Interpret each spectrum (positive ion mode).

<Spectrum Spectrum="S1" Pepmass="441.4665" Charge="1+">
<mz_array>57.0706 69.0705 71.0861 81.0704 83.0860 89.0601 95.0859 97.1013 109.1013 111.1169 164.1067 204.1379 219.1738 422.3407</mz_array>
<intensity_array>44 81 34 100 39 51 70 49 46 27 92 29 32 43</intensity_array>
<ann>"C4H9+" "C5H9+" "C5H11+" "C6H9+" "C6H11+" "" "C7H11+" "C7H13+" "C8H13+" "C8H15+" "" "" "" ""</ann>
</Spectrum>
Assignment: Best ion formula, uncertain: C29H61O2+. Another ion of the same compound would help confirm this. Retention time: 3751 s.

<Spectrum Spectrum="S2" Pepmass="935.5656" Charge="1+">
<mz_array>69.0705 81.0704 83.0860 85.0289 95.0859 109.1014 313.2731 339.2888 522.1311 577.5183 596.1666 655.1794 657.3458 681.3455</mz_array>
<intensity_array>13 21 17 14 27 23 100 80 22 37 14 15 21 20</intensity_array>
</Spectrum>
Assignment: Fragments with one fitting formula: 109.1014 C8H13+, 95.0859 C7H11+, 85.0289 C4H5O2+, 83.0860 C6H11+, 81.0704 C6H9+. Formula: undetermined. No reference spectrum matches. Retention time: 3717 s.

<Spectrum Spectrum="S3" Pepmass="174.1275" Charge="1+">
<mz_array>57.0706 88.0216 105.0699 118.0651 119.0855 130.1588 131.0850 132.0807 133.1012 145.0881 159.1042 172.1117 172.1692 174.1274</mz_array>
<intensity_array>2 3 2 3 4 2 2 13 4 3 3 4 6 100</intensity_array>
<ann>"C4H9+ (C8H7N lost)" "" "C8H9+ (C4H7N lost)" "C8H8N+ (C4H8 lost)" "C9H11+ (C3H5N lost)" "" "C10H11+ (C2H5N lost)" "C9H10N+ (C3H6 lost)" "C10H13+ (C2H3N lost)" "C10H11N+•" "C11H13N+•" "" "" "C12H16N+ (precursor)"</ann>
</Spectrum>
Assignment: Likely formula C12H15N ([M+H]+, ion C12H16N+). Retention time: 3748 s.

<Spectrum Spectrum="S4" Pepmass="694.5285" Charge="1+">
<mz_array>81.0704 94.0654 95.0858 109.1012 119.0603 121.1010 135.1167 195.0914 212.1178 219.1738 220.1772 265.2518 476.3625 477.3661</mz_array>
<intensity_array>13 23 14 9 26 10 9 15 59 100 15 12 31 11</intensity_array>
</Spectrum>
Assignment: Fragments with one fitting formula: 135.1167 C10H15+, 121.1010 C9H13+, 119.0603 C7H7N2+, 109.1012 C8H13+, 95.0858 C7H11+, 94.0654 C6H8N+, 81.0704 C6H9+. Formula: undetermined. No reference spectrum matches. Retention time: 3745 s.

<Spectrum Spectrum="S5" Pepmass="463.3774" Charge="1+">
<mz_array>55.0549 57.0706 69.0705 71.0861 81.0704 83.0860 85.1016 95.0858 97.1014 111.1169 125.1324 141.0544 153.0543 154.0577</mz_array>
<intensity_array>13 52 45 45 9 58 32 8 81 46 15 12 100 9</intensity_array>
<ann>"C4H7+" "C4H9+" "C5H9+" "C5H11+" "C6H9+" "C6H11+" "C6H13+" "C7H11+" "C7H13+" "C8H15+" "C9H17+" "C7H9O3+" "C8H9O3+" ""</ann>
</Spectrum>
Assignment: Best ion formula, uncertain: C29H51O4+. Retention time: 3729 s.

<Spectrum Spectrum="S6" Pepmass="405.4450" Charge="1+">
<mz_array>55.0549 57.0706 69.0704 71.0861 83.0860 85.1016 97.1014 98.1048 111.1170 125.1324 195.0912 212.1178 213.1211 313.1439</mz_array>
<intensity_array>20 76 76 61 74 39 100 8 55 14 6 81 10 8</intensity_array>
<ann>"C4H7+" "C4H9+" "C5H9+" "C5H11+" "C6H11+" "C6H13+" "C7H13+" "" "C8H15+" "C9H17+" "" "" "" ""</ann>
</Spectrum>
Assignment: Best ion formula, uncertain: C29H57+. Another ion of the same compound would help confirm this. Retention time: 3727 s.

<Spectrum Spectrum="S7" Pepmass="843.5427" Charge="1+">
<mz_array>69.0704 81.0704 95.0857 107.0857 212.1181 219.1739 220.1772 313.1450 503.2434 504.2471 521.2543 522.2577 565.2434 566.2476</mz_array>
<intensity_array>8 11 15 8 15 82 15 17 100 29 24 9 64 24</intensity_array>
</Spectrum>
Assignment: Fragments with one fitting formula: 107.0857 C8H11+, 95.0857 C7H11+, 81.0704 C6H9+, 69.0704 C5H9+. Formula: undetermined. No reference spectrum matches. Retention time: 3715 s.

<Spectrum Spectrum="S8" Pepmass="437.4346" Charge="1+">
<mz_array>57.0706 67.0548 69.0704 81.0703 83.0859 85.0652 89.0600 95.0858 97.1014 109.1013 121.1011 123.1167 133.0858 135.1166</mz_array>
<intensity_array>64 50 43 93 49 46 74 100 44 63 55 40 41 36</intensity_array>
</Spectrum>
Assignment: Fragments with one fitting formula: 135.1166 C10H15+, 133.0858 C6H13O3+, 123.1167 C9H15+, 121.1011 C9H13+, 109.1013 C8H13+, 97.1014 C7H13+, 95.0858 C7H11+, 89.0600 C4H9O2+, 85.0652 C5H9O+, 83.0859 C6H11+, 81.0703 C6H9+, 69.0704 C5H9+. Commonly read as 133.0858 (polyethylene glycol unit), 89.0600 (polyethylene glycol unit), though other structures fit. Formula: undetermined. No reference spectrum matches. Retention time: 3749 s.

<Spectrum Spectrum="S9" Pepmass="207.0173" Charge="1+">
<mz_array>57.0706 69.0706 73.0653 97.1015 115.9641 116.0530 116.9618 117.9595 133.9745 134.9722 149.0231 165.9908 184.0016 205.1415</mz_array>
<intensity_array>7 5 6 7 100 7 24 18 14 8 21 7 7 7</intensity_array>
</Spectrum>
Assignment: Reads as inorganic or metal-containing ion. Retention time: 3740 s.

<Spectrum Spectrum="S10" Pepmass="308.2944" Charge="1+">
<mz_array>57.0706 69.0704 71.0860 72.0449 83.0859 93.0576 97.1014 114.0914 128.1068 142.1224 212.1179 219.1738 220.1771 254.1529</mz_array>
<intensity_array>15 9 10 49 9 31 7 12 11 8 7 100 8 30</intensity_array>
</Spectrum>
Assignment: Fragments with one fitting formula: 142.1224 C8H16NO+, 128.1068 C7H14NO+, 114.0914 C6H12NO+, 97.1014 C7H13+, 83.0859 C6H11+, 72.0449 C3H6NO+, 71.0860 C5H11+, 69.0704 C5H9+. Formula: undetermined. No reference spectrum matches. Retention time: 3728 s.

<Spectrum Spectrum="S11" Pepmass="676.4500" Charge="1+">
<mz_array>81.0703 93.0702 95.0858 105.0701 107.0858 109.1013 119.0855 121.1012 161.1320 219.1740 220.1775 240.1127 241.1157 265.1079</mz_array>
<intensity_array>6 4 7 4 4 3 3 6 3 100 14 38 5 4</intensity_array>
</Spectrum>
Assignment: Fragments with one fitting formula: 121.1012 C9H13+, 95.0858 C7H11+, 81.0703 C6H9+. Formula: undetermined. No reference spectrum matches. Retention time: 3746 s.

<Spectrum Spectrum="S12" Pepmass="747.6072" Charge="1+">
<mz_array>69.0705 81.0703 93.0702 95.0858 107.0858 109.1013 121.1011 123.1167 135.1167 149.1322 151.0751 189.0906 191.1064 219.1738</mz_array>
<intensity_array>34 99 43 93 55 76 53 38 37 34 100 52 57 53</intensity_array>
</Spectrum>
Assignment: Fragments with one fitting formula: 149.1322 C11H17+, 135.1167 C10H15+, 123.1167 C9H15+, 121.1011 C9H13+, 109.1013 C8H13+, 107.0858 C8H11+, 95.0858 C7H11+, 93.0702 C7H9+, 81.0703 C6H9+. Candidate ion formulas, none certain: C41H83N2O9+ (85% of fragment height). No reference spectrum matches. Retention time: 3712 s.

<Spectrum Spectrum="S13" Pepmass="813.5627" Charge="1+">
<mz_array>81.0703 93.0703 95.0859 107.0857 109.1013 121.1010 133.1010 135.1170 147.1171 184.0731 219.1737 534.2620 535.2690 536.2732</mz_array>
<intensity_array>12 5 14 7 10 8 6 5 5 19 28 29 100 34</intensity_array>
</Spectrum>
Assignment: Fragments with one fitting formula: 147.1171 C11H15+, 135.1170 C10H15+, 133.1010 C10H13+, 121.1010 C9H13+, 109.1013 C8H13+, 107.0857 C8H11+, 95.0859 C7H11+, 93.0703 C7H9+, 81.0703 C6H9+. Formula: undetermined. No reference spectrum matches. Retention time: 3750 s.

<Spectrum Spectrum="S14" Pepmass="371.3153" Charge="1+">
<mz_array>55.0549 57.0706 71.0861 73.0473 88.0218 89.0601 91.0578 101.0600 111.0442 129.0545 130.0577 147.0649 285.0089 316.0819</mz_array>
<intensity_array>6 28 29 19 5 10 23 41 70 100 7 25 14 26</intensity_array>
<ann>"C4H7+" "C4H9+" "C5H11+" "" "" "" "" "C5H9O2+" "C6H7O2+" "C6H9O3+" "" "C6H11O4+" "" ""</ann>
</Spectrum>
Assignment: [M+H]+ of C22H42O4; best candidate, uncertain: Di(2-ethylhexyl) adipate, CCCCC(CC)COC(=O)CCCCC(=O)OCC(CC)CCCC. Likely class: Fatty Acyls. Retention time: 3721 s.
Candidates for C22H42O4 [M+H]+, with the chance of each: Di(2-ethylhexyl) adipate, CCCCC(CC)COC(=O)CCCCC(=O)OCC(CC)CCCC 0.66; none of these 0.34

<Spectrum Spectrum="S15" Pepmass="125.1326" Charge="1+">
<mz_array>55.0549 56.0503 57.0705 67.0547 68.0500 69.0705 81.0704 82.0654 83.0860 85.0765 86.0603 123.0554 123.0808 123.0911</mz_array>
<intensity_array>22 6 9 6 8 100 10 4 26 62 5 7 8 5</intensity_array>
<ann>"C4H7+ (C5H10 lost)" "" "C4H9+ (C5H8 lost)" "C5H7+ (C4H10 lost)" "" "C5H9+ (C4H8 lost)" "C6H9+ (C3H8 lost)" "" "C6H11+ (C3H6 lost)" "" "" "" "" ""</ann>
</Spectrum>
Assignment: Best ion formula, uncertain: C9H17+. The call may need more than this one scan. Retention time: 3725 s.

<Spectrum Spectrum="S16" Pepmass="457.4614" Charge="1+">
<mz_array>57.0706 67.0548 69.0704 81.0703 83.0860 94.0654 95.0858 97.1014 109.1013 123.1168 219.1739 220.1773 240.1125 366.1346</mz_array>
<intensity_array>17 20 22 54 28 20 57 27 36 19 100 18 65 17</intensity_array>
<ann>"C4H9+" "C5H7+" "C5H9+" "C6H9+" "C6H11+" "" "C7H11+" "C7H13+" "C8H13+" "C9H15+" "" "" "" ""</ann>
</Spectrum>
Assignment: Likely formula C29H60O3 ([M+H]+, ion C29H61O3+). Likely class: Fatty Acyls. Retention time: 3717 s.

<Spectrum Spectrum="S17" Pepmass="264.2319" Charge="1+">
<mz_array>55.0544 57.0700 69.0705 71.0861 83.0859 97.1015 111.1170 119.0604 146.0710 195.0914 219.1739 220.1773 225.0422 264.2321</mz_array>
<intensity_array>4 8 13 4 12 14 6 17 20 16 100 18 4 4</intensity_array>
<ann>"" "C4H9+" "C5H9+ (C12H21NO lost)" "C5H11+ (C12H19NO lost)" "C6H11+ (C11H19NO lost)" "C7H13+ (C10H17NO lost)" "C8H15+ (C9H15NO lost)" "" "" "" "C15H23O+ (C2H7N lost)" "" "" "C17H30NO+ (precursor)"</ann>
</Spectrum>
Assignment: Best ion formula, uncertain: C17H30NO+. Likely class: Benzene and substituted derivatives. Retention time: 3734 s.

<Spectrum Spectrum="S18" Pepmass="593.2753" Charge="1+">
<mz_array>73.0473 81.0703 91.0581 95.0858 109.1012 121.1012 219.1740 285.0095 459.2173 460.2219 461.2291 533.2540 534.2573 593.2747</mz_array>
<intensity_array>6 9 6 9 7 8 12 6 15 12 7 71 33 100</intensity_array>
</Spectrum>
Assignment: Mass differences fit C2H4O2 to 533.2540. Fragments with one fitting formula: 121.1012 C9H13+, 109.1012 C8H13+, 95.0858 C7H11+, 81.0703 C6H9+. Formula: undetermined. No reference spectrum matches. Retention time: 3745 s.

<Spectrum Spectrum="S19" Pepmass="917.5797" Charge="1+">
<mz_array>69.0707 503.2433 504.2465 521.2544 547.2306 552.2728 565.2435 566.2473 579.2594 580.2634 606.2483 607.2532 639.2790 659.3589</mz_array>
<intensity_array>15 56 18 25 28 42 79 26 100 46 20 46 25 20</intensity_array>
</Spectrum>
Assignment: Formula: undetermined. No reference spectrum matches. Retention time: 3719 s.

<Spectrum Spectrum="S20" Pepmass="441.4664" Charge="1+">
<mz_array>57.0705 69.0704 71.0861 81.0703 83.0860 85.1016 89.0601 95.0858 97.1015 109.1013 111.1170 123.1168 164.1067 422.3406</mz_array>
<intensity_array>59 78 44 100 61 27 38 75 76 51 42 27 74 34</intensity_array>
<ann>"C4H9+" "C5H9+" "C5H11+" "C6H9+" "C6H11+" "C6H13+" "" "C7H11+" "C7H13+" "C8H13+" "C8H15+" "C9H15+" "" ""</ann>
</Spectrum>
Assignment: Best ion formula, uncertain: C29H61O2+. Another ion of the same compound would help confirm this. Retention time: 3719 s.

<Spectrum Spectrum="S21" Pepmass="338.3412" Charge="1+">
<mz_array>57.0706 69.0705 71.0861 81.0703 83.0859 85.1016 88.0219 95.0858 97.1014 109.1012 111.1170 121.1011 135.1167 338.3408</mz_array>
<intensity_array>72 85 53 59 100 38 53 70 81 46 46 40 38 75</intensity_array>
<ann>"C4H9+" "C5H9+" "C5H11+" "C6H9+" "C6H11+" "C6H13+" "" "C7H11+" "C7H13+" "C8H13+" "C8H15+" "C9H13+" "C10H15+" "C22H44NO+ (precursor)"</ann>
</Spectrum>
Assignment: Likely the lipid FA 22:1 amide (C22H43NO, [M+H]+). Retention time: 3744 s.

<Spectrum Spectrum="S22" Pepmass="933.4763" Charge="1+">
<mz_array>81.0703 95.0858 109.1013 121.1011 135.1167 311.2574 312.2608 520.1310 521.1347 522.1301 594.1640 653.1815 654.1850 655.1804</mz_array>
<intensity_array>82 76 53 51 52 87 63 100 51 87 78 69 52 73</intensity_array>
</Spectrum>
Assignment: Fragments with one fitting formula: 135.1167 C10H15+, 121.1011 C9H13+, 109.1013 C8H13+, 95.0858 C7H11+, 81.0703 C6H9+. Formula: undetermined. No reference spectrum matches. Retention time: 3714 s.

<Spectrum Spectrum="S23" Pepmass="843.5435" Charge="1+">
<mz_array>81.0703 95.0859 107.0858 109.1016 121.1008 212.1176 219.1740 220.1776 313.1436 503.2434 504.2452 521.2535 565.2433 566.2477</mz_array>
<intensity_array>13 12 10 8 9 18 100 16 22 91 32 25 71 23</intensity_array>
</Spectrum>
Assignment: Fragments with one fitting formula: 109.1016 C8H13+, 107.0858 C8H11+, 95.0859 C7H11+, 81.0703 C6H9+. Formula: undetermined. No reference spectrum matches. Retention time: 3750 s.

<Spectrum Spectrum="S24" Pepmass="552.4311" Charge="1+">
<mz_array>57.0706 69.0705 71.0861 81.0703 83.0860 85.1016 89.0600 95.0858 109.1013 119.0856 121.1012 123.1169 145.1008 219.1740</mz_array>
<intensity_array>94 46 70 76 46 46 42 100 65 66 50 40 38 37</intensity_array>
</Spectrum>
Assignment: Fragments with one fitting formula: 123.1169 C9H15+, 121.1012 C9H13+, 119.0856 C9H11+, 109.1013 C8H13+, 95.0858 C7H11+, 89.0600 C4H9O2+, 85.1016 C6H13+, 83.0860 C6H11+, 81.0703 C6H9+, 71.0861 C5H11+. Commonly read as 89.0600 (polyethylene glycol unit), though other structures fit. Formula: undetermined. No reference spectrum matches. Retention time: 3745 s.

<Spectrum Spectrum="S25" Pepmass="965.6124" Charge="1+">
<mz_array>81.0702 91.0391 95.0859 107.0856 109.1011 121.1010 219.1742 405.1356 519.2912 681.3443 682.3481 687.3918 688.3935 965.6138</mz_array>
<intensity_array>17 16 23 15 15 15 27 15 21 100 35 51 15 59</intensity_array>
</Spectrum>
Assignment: Fragments with one fitting formula: 121.1010 C9H13+, 109.1011 C8H13+, 107.0856 C8H11+, 95.0859 C7H11+, 91.0391 C3H7O3+, 81.0702 C6H9+. Formula: undetermined. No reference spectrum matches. Retention time: 3749 s.

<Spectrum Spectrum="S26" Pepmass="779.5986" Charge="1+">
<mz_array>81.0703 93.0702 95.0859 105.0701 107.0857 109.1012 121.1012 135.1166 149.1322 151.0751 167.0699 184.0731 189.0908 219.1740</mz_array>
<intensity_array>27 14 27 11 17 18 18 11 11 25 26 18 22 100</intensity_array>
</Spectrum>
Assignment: Fragments with one fitting formula: 149.1322 C11H17+, 135.1166 C10H15+, 121.1012 C9H13+, 109.1012 C8H13+, 107.0857 C8H11+, 105.0701 C8H9+, 95.0859 C7H11+, 93.0702 C7H9+, 81.0703 C6H9+. Formula: undetermined. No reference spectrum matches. Retention time: 3739 s.

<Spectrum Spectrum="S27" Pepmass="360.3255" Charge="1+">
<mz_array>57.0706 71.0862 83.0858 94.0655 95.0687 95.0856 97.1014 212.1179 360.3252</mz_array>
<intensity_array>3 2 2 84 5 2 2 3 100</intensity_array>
<ann>"" "" "" "C6H8N+" "" "" "" "" "C24H42NO+ (precursor)"</ann>
</Spectrum>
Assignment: Likely formula C24H41NO ([M+H]+, ion C24H42NO+). Retention time: 3710 s.
Candidates for C24H41NO [M+H]+, with the chance of each: N-phenyloctadecanamide, CCCCCCCCCCCCCCCCCC(=O)Nc1ccccc1 0.23; none of these 0.77

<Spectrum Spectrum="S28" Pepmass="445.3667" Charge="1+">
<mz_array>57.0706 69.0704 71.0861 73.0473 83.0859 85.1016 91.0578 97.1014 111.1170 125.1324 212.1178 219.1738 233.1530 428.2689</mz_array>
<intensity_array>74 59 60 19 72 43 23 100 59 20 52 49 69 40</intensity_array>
<ann>"C4H9+" "C5H9+" "C5H11+" "" "C6H11+" "C6H13+" "" "C7H13+" "C8H15+" "C9H17+" "" "C15H23O+" "C15H21O2+" ""</ann>
</Spectrum>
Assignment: Best ion formula, uncertain: C29H49O3+. Retention time: 3709 s.

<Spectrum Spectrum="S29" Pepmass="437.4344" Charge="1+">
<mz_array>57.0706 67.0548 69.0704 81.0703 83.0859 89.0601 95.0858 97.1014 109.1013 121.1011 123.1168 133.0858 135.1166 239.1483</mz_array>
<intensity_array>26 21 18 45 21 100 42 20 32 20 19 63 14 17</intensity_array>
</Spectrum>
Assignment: Fragments with one fitting formula: 135.1166 C10H15+, 133.0858 C6H13O3+, 123.1168 C9H15+, 121.1011 C9H13+, 109.1013 C8H13+, 97.1014 C7H13+, 95.0858 C7H11+, 89.0601 C4H9O2+, 83.0859 C6H11+, 81.0703 C6H9+, 69.0704 C5H9+. Commonly read as 133.0858 (polyethylene glycol unit), 89.0601 (polyethylene glycol unit), though other structures fit. Formula: undetermined. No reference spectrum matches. Retention time: 3727 s.

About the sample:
Organism or sample type: Nelumbo nucifera
Instrument: Q Exactive
Study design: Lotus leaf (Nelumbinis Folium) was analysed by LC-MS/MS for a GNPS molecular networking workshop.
Method: Q Exactive
Material: leaf
Title: Workshop molecular network
